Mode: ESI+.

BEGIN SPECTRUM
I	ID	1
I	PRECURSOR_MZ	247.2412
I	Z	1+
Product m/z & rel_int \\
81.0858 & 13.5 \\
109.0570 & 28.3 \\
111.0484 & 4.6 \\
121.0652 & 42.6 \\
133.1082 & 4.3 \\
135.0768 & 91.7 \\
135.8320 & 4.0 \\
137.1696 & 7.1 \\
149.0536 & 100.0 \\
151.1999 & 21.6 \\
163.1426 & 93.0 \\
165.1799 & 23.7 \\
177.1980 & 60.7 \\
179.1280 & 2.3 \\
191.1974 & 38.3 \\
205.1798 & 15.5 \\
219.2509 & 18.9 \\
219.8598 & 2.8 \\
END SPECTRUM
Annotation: Composition C18H31+; not identified further. A better scan would help confirm this. Some main peaks are unassigned, so the spectrum may be mixed. Retention 30.1 min.

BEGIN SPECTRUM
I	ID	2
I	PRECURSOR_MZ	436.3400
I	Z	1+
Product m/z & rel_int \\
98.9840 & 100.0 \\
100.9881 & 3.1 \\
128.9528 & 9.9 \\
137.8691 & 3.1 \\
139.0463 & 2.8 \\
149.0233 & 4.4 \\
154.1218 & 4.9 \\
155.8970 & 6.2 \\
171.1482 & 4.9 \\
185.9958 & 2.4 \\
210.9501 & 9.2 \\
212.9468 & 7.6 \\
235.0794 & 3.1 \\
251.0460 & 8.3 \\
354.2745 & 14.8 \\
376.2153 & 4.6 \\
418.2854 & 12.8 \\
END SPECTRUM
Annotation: Best ion formula, uncertain: C26H46NO4+. A better scan would help confirm this. Some main peaks are unassigned, so the spectrum may be mixed. Retention 29.6 min.

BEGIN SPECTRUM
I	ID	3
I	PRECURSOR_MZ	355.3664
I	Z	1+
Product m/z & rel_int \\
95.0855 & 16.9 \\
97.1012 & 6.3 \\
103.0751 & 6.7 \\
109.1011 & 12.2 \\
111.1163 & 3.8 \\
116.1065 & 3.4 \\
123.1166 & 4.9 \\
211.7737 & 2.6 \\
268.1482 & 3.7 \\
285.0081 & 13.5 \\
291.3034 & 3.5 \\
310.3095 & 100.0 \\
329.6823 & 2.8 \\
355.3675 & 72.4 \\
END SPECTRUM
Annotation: C22H47N2O+; most likely C22H46N2O as [M+H]+. No structure assigned. Likely class: Fatty Acyls. Retention 29.1 min.
Peaks:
355.3675: precursor
310.3095: C20H40NO+
123.1166: C9H15+
109.1011: C8H13+
97.1012: C7H13+
95.0855: C7H11+
Possible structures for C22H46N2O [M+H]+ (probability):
N-[2-(dimethylamino)ethyl]octadecanamide, CCCCCCCCCCCCCCCCCC(=O)NCCN(C)C, p=0.22
N-[3-(dimethylamino)propyl]heptadecanamide, CCCCCCCCCCCCCCCCC(=O)NCCCN(C)C, p=0.13
something else, p=0.65

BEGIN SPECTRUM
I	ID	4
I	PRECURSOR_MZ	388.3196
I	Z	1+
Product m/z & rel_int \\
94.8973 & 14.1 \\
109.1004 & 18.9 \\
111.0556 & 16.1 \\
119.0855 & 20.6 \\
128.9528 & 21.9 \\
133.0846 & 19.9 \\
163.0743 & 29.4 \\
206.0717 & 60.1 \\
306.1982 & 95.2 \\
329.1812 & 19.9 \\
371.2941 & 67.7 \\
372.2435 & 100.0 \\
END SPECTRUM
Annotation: Best ion formula, uncertain: C25H42NO2+. A better scan would help confirm this. Retention 29.8 min.

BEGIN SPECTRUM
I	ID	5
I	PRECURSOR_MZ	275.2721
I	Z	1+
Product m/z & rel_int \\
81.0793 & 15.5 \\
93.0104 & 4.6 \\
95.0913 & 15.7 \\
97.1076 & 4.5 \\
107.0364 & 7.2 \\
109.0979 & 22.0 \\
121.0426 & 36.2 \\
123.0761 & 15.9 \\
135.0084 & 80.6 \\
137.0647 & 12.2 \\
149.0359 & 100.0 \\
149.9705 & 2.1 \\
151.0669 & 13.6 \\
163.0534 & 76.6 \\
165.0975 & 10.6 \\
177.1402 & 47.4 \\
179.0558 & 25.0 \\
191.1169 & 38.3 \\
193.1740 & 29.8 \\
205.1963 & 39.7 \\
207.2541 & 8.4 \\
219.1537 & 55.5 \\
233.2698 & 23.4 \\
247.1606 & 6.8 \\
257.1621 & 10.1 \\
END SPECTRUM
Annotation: Composition C20H35+; not identified further. A better scan would help confirm this. Some main peaks are unassigned, so the spectrum may be mixed. Retention 29.4 min.

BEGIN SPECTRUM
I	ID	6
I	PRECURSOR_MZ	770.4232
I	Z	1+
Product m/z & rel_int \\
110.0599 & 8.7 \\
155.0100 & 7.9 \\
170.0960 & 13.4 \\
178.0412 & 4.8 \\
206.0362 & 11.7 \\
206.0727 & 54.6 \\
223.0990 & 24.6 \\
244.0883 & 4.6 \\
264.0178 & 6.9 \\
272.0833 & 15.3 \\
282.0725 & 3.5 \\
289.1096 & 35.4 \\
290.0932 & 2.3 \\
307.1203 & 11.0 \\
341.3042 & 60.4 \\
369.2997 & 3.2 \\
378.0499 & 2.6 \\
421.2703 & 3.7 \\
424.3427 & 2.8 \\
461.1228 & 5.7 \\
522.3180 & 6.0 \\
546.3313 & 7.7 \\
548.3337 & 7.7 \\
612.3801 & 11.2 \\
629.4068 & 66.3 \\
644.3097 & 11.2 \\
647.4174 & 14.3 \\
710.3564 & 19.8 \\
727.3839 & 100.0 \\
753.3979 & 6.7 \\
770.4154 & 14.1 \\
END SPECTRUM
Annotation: Neutral losses: C2H8NO4P to 629.4068. Low-mass fragments fit 170.0960 C12H12N+. Retention 29.5 min.

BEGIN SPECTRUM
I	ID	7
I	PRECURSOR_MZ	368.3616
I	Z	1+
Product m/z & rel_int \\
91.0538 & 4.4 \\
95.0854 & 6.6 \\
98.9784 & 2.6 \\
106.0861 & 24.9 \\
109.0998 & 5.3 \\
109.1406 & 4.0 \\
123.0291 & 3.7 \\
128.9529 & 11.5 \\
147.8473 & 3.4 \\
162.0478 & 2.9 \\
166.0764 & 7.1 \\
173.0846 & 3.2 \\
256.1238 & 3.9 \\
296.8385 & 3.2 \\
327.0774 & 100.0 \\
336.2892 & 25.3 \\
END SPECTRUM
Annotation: Low-mass fragments fit 106.0861 C4H12NO2+, 95.0854 C7H11+. Retention 29.2 min.

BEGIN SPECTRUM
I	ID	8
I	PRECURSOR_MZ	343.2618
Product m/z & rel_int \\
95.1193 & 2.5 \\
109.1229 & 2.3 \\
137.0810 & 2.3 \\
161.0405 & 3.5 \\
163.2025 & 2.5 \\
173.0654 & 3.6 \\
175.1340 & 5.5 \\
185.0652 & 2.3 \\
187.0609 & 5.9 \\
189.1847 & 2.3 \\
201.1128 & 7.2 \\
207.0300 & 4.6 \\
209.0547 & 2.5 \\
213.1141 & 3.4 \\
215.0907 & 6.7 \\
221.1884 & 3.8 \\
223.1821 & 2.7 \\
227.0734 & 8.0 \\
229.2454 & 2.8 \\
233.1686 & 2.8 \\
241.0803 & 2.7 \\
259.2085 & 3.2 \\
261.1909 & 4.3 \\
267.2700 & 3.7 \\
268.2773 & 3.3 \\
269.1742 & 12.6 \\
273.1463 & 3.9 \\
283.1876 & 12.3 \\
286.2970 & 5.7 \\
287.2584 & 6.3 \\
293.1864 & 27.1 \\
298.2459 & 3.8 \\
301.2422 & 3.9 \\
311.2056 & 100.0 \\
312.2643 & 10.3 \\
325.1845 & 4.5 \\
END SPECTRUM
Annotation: Composition C23H35O2+; not identified further. A better scan would help confirm this. Some main peaks are unassigned, so the spectrum may be mixed. Retention 29.8 min.

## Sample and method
Source: Mus musculus
Acquired on: LTQ Orbitrap Velos
Extract: MPLEx chloroform/methanol, lipid phase
Material: brain cortex
Treatment: mock (PBS)
Method: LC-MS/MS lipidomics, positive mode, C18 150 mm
Strain: C57BL/6J
Time: 1 days
Title: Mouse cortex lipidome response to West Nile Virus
Tags: omics, lipidomics, WNV
